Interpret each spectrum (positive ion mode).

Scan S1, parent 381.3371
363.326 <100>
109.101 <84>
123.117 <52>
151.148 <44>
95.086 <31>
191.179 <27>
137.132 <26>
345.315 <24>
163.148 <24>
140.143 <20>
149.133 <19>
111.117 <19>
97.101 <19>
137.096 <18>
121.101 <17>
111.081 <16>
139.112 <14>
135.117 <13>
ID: C24H45O3+; most likely C24H44O3 as [M+H]+. No structure assigned. (p = 0.81). tR 20.5 min.
Peak formulas, by exact mass: m/z 363.326 C24H43O2+ loss of H2O; m/z 345.315 C24H41O+ loss of 2 H2O; m/z 191.179 C14H23+; m/z 163.148 C12H19+; m/z 151.148 C11H19+; m/z 149.133 C11H17+; m/z 139.112 C9H15O+; m/z 137.132 C10H17+; m/z 137.096 C9H13O+; m/z 135.117 C10H15+; m/z 123.117 C9H15+; m/z 121.101 C9H13+; m/z 111.117 C8H15+; m/z 111.081 C7H11O+; m/z 109.101 C8H13+; m/z 97.101 C7H13+; m/z 95.086 C7H11+

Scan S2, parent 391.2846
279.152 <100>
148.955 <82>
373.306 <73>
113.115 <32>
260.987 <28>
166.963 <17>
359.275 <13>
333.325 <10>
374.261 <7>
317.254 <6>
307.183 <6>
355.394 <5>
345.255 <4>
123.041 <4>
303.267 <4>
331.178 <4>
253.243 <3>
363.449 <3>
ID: Composition C24H39O4+; not identified further. A better scan would help confirm this. Much of the strong signal is not assigned to this ion. tR 19.9 min.

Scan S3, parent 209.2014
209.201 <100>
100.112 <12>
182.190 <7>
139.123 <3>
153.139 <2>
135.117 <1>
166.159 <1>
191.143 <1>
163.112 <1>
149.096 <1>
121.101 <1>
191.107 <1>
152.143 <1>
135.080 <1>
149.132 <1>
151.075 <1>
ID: C13H25N2+; most likely C13H24N2 as [M+H]+. No structure assigned. (p = 0.81). tR 19.1 min.
Peak formulas, by exact mass: m/z 209.201 precursor; m/z 182.190 C12H24N+ loss of HCN; m/z 166.159 C11H20N+ loss of C2H5N; m/z 153.139 C9H17N2+ loss of C4H8; m/z 152.143 C10H18N+ loss of C3H7N; m/z 149.132 C11H17+ loss of C2H8N2; m/z 139.123 C8H15N2+ loss of C5H10; m/z 135.117 C10H15+ loss of C3H10N2; m/z 121.101 C9H13+ loss of C4H12N2; m/z 100.112 C6H14N+

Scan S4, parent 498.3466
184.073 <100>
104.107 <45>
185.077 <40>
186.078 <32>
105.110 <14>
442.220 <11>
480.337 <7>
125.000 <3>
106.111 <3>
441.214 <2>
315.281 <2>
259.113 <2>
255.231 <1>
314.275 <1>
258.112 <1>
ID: Composition C24H51NO7P+; not identified further. Likely class: Glycerophospholipids. What was isolated is the M+2 isotope of that ion. (p = 0.93). tR 19.2 min.

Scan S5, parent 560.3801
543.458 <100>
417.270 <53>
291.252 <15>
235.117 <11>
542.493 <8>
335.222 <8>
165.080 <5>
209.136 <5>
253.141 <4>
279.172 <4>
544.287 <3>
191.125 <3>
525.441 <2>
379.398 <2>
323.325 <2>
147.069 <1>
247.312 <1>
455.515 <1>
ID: Tentative composition C29H54NO9+. A better scan would help confirm this. Much of the strong signal is not assigned to this ion. tR 18.8 min.

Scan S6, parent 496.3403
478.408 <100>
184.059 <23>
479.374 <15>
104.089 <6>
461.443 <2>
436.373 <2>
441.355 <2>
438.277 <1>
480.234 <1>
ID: Composition C24H51NO7P+; not identified further. A better scan would help confirm this. Much of the strong signal is not assigned to this ion. tR 20.3 min.

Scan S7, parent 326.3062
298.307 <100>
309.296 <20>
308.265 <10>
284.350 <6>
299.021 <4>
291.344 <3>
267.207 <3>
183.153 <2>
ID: Tentative composition C20H40NO2+. A better scan would help confirm this. tR 19.4 min.

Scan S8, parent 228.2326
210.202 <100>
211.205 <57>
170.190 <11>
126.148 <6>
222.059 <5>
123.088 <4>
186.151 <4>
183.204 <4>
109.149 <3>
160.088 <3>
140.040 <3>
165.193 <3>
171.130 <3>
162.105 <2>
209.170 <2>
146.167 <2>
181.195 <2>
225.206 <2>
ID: Tentative composition C14H30NO+. tR 19.7 min.

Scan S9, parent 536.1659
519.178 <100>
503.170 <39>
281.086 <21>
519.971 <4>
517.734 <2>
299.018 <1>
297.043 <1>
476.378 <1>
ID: Reads as siloxane background ion. A better scan would help confirm this. (p = 0.93). tR 19.0 min.

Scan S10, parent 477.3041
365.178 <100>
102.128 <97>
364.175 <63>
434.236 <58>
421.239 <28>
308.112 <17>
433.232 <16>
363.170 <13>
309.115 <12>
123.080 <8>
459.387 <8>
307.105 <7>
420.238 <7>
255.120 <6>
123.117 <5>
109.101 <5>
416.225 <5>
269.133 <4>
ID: Losses from the precursor: C4H8 to 421.239. By mass alone: 123.117 C9H15+, 102.128 C6H16N+. No confident formula. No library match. tR 19.6 min.

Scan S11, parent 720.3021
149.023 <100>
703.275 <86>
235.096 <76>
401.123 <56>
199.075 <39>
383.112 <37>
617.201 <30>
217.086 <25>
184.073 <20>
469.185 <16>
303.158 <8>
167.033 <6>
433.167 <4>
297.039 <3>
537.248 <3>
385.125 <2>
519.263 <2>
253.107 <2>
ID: Tentative composition C39H46NO12+. (p = 0.69). tR 19.6 min.
Peak formulas, by exact mass: m/z 703.275 C39H43O12+ loss of NH3; m/z 617.201 C34H33O11+; m/z 469.185 C26H29O8+; m/z 401.123 C21H21O8+; m/z 383.112 C21H19O7+; m/z 303.158 C18H23O4+; m/z 235.096 C13H15O4+; m/z 217.086 C13H13O3+; m/z 199.075 C13H11O2+; m/z 184.073 C9H12O4+•; m/z 167.033 C8H7O4+; m/z 149.023 C8H5O3+

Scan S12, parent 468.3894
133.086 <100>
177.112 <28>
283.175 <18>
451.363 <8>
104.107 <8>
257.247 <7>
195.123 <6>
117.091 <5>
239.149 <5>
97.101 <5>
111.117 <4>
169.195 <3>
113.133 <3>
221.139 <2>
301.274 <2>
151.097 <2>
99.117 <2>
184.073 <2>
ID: Tentatively Hexaethylene glycol monododecyl ether, CCCCCCCCCCCCOCCOCCOCCOCCOCCOCCO or a related isomer (C24H50O7, [M+NH4]+). Likely class: Organooxygen compounds. (p = 0.52). tR 18.9 min.
Peak formulas, by exact mass: m/z 451.363 C24H51O7+ loss of NH3; m/z 283.175 C12H27O7+; m/z 257.247 C16H33O2+; m/z 239.149 C10H23O6+; m/z 195.123 C8H19O5+; m/z 117.091 C6H13O2+; m/z 111.117 C8H15+; m/z 97.101 C7H13+
Possible structures for C24H50O7 [M+NH4]+ (probability): Hexaethylene glycol monododecyl ether, CCCCCCCCCCCCOCCOCCOCCOCCOCCOCCO, p=0.43; something else, p=0.57

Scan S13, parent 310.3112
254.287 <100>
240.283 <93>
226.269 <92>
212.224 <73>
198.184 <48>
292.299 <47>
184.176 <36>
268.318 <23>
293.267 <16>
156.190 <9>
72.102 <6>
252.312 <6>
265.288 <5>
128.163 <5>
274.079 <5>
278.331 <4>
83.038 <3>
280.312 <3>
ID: Tentative composition C20H40NO+. Much of the strong signal is not assigned to this ion. tR 19.7 min.

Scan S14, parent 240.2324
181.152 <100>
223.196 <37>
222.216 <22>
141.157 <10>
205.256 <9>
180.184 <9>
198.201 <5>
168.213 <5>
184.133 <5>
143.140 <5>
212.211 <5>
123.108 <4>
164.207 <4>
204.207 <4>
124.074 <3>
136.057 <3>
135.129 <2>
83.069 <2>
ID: Composition C15H30NO+; not identified further. A better scan would help confirm this. Much of the strong signal is not assigned to this ion. tR 19.1 min.

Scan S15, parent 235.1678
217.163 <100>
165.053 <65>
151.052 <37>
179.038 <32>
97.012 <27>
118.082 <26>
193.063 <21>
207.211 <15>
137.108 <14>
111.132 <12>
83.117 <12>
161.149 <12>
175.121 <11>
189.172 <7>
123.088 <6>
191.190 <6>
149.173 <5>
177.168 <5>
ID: Tentative composition C15H23O2+. A better scan would help confirm this. Much of the strong signal is not assigned to this ion. tR 18.5 min.

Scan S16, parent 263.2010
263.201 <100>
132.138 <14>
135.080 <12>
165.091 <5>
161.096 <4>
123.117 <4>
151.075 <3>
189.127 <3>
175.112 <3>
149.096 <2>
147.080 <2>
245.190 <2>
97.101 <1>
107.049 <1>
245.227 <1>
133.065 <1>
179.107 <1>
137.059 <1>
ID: C17H27O2+; most likely C17H26O2 as [M+H]+. No structure assigned. (p = 0.76). tR 20.2 min.
Peak formulas, by exact mass: m/z 263.201 precursor; m/z 245.190 C17H25O+ loss of H2O; m/z 189.127 C13H17O+ loss of C4H10O; m/z 179.107 C11H15O2+ loss of C6H12; m/z 175.112 C12H15O+ loss of C5H12O; m/z 165.091 C10H13O2+ loss of C7H14; m/z 161.096 C11H13O+; m/z 151.075 C9H11O2+; m/z 149.096 C10H13O+; m/z 147.080 C10H11O+; m/z 137.059 C8H9O2+; m/z 135.080 C9H11O+; m/z 133.065 C9H9O+; m/z 123.117 C9H15+; m/z 107.049 C7H7O+; m/z 97.101 C7H13+

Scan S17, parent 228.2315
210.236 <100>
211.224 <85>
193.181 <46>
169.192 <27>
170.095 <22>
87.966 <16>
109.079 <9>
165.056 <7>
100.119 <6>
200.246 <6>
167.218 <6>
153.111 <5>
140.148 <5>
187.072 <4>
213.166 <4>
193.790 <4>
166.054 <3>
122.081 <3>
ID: Tentative composition C14H30NO+. A better scan would help confirm this. Much of the strong signal is not assigned to this ion. tR 18.6 min.

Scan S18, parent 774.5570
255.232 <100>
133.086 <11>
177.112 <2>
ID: Tentatively CCCCCCCCCCCCCC(=O)OCCOCCOCCOCCOCCOCCOCCOCCOCCOCCOCCOCCO or a related isomer (C38H76O14, [M+NH4]+). (p = 0.51). tR 18.9 min.
Peak formulas, by exact mass: m/z 255.232 C16H31O2+; m/z 133.086 C6H13O3+
Possible structures for C38H76O14 [M+NH4]+ (probability): CCCCCCCCCCCCCC(=O)OCCOCCOCCOCCOCCOCCOCCOCCOCCOCCOCCOCCO, p=0.32; something else, p=0.68

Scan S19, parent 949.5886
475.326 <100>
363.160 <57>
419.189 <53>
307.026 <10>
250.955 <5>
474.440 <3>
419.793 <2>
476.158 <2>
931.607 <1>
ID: Tentative composition C56H87O8P2+. A better scan would help confirm this. (p = 0.74). tR 19.6 min.
Peak formulas, by exact mass: m/z 419.189 C23H33O3P2+; m/z 363.160 C23H23O4+
Possible structures for C28H43O4P [2M+H]+ (probability): bis(2,4-ditert-butylphenyl) hydrogen phosphate, CC(C)(C)c1ccc(OP(=O)(O)Oc2ccc(C(C)(C)C)cc2C(C)(C)C)c(C(C)(C)C)c1, p=0.29; bis(2,6-ditert-butylphenyl) hydrogen phosphate, CC(C)(C)c1cccc(C(C)(C)C)c1OP(=O)(O)Oc1c(C(C)(C)C)cccc1C(C)(C)C, p=0.03; something else, p=0.68

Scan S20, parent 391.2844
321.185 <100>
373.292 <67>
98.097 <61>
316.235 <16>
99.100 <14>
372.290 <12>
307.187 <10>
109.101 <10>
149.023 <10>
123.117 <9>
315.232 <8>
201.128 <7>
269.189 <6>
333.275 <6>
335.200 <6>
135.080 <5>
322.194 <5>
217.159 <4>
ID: Tentative composition C24H39O4+. A better scan would help confirm this. tR 18.8 min.

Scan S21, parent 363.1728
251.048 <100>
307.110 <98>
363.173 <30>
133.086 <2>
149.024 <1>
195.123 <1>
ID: C20H28O4P+; most likely C20H27O4P as [M+H]+. No structure assigned. Likely class: Organic phosphoric acids and derivatives. (p = 0.72). tR 19.5 min.
Peak formulas, by exact mass: m/z 363.173 precursor; m/z 307.110 C16H20O4P+ loss of C4H8; m/z 251.048 C12H12O4P+
Possible structures for C20H27O4P [M+H]+ (probability): bis(4-tert-butylphenyl) hydrogen phosphate, CC(C)(C)c1ccc(OP(=O)(O)Oc2ccc(C(C)(C)C)cc2)cc1, p=0.28; bis(2-tert-butylphenyl) hydrogen phosphate, CC(C)(C)c1ccccc1OP(=O)(O)Oc1ccccc1C(C)(C)C, p=0.08; something else, p=0.64

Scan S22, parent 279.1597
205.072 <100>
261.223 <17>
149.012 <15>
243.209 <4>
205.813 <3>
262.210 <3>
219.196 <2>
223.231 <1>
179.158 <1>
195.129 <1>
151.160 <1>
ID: Composition C16H23O4+; not identified further. A better scan would help confirm this. Much of the strong signal is not assigned to this ion. tR 19.6 min.

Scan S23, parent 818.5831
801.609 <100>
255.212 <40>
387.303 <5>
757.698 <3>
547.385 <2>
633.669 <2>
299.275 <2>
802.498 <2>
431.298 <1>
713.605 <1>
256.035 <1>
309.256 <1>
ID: Composition C40H84NO15+; not identified further. A better scan would help confirm this. Much of the strong signal is not assigned to this ion. tR 18.7 min.

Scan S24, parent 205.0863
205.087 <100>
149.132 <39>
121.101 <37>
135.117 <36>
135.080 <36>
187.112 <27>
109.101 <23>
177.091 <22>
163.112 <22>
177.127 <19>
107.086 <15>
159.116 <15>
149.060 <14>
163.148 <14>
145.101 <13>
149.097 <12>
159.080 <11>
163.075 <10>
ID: Composition C12H13O3+; not identified further. tR 19.8 min.

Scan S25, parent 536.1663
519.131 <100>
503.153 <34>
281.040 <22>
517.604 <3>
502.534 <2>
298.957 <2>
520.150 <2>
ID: Reads as siloxane background ion. A better scan would help confirm this. (p = 0.93). tR 20.1 min.

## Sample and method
Species: Homo sapiens
Acquired on: LTQ Orbitrap Velos
Preparation in this study: MPLEx chloroform/methanol extraction of cells, lipid (organic) phase dried; LC-MS/MS lipidomics in positive mode on a C18 HSS T3 column, LTQ Orbitrap Velos.
Time: 12 h
Method: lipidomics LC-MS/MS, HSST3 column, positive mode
Treatment: mock infection (control)
Material: primary lung fibroblasts
Dataset: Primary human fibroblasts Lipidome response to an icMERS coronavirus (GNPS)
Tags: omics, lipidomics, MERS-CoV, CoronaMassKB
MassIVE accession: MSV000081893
